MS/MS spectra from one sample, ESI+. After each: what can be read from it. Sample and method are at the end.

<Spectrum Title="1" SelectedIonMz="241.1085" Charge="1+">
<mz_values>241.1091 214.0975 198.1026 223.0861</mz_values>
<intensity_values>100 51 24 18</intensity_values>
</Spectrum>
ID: Tentative composition C13H13N4O+. RT 172 s.
Peaks: m/z 198.1026 C12H12N3+ (HNCO lost) | m/z 214.0975 C12H12N3O+ (HCN lost) | m/z 241.1091 C13H13N4O+ precursor

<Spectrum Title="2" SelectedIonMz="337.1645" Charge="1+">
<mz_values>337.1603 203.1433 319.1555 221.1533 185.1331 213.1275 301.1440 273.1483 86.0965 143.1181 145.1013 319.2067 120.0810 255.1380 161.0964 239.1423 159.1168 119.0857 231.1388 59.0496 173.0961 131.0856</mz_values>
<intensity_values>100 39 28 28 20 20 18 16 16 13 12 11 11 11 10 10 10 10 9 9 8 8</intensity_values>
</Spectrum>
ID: Precursor loses 2 H2O to 301.1440, CH2O2 + H2O to 273.1483. Fragments with one fitting formula: 143.1181 C7H15N2O+, 131.0856 C10H11+, 120.0810 C8H10N+, 119.0857 C9H11+, 86.0965 C5H12N+, 59.0496 C3H7O+. RT 179 s.

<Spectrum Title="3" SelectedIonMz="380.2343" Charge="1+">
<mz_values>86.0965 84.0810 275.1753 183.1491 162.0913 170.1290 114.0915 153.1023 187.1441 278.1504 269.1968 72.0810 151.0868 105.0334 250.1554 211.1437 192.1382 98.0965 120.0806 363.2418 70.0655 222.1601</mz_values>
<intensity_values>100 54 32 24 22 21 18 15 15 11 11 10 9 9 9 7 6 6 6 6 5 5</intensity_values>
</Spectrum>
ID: Fragments with one fitting formula: 170.1290 C8H16N3O+, 153.1023 C8H13N2O+, 151.0868 C8H11N2O+, 120.0806 C8H10N+, 114.0915 C6H12NO+, 98.0965 C6H12N+, 86.0965 C5H12N+, 84.0810 C5H10N+, 72.0810 C4H10N+, 70.0655 C4H8N+. RT 182 s.

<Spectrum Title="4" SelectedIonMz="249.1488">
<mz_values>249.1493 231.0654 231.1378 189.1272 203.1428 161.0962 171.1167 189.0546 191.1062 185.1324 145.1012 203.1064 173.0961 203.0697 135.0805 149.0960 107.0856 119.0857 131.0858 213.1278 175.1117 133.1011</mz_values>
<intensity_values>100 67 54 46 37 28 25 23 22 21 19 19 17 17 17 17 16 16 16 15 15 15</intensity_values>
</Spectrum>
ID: Precursor loses H2O to 231.1378, CH2O2 to 203.1428, C2H4O2 to 189.1272, CH2O2 + H2O to 185.1324. Fragments with one fitting formula: 171.1167 C13H15+, 149.0960 C10H13O+, 135.0805 C9H11O+, 131.0858 C10H11+, 119.0857 C9H11+, 107.0856 C8H11+. RT 183 s.

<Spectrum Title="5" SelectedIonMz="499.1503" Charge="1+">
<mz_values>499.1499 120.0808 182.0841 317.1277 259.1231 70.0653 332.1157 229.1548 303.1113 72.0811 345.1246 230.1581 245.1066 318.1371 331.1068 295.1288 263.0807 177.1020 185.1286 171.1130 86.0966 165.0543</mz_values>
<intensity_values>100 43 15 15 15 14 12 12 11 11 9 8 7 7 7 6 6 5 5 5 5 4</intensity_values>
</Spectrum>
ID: Ranked ion formulas (unconfirmed): C28H23N2O7+, score 0.60. Top candidate: [M+H]+ of C28H22N2O7. Assuming C28H23N2O7+: fragments: 345.1246 C21H17N2O3+, 331.1068 C20H15N2O3+, 317.1277 C20H17N2O2+, 263.0807 C16H11N2O2+, 259.1231 C18H15N2+, 245.1066 C17H13N2+, 177.1020 C10H13N2O+, 165.0543 C9H9O3+, 120.0808 C8H10N+, 72.0811 C4H10N+, 70.0653 C4H8N+. RT 183 s.

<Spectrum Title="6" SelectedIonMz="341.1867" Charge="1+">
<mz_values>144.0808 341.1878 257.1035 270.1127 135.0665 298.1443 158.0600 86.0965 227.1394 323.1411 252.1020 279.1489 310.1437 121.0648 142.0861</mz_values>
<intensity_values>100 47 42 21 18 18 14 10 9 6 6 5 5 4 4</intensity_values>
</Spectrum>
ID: Fragments with one fitting formula: 144.0808 C10H10N+, 135.0665 C6H7N4+, 86.0965 C5H12N+. RT 184 s.

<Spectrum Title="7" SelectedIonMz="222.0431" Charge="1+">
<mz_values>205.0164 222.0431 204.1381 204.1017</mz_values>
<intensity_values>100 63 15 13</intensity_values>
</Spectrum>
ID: Precursor loses NH3 to 205.0164. Ranked ion formulas (unconfirmed): C7H12NO5S+, score 0.59. Top candidate: [M+H]+ of C7H11NO5S. RT 185 s.

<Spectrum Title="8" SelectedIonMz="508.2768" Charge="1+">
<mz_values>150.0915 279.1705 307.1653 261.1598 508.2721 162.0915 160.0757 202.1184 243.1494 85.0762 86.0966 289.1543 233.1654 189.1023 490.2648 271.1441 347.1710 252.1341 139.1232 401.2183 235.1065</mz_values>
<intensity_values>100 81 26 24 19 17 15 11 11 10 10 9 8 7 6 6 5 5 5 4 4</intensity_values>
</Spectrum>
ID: Tentative composition C24H38N5O7+. RT 189 s.
Peaks: m/z 85.0762 C4H9N2+ | m/z 86.0966 C5H12N+ | m/z 139.1232 C8H15N2+ | m/z 150.0915 C9H12NO+ | m/z 160.0757 C10H10NO+ | m/z 162.0915 C10H12NO+ | m/z 189.1023 C11H13N2O+ | m/z 202.1184 C8H16N3O3+ | m/z 233.1654 C14H21N2O+ | m/z 243.1494 C15H19N2O+ | m/z 252.1341 C12H18N3O3+ | m/z 261.1598 C15H21N2O2+ | m/z 271.1441 C16H19N2O2+ | m/z 279.1705 C15H23N2O3+ | m/z 289.1543 C16H21N2O3+ | m/z 307.1653 C16H23N2O4+ | m/z 347.1710 C17H23N4O4+ | m/z 401.2183 C21H29N4O4+ | m/z 490.2648 C24H36N5O6+ (H2O lost) | m/z 508.2721 C24H38N5O7+ precursor

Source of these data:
Source given for the study: environmental samples
MS platform: Q Exactive
Method: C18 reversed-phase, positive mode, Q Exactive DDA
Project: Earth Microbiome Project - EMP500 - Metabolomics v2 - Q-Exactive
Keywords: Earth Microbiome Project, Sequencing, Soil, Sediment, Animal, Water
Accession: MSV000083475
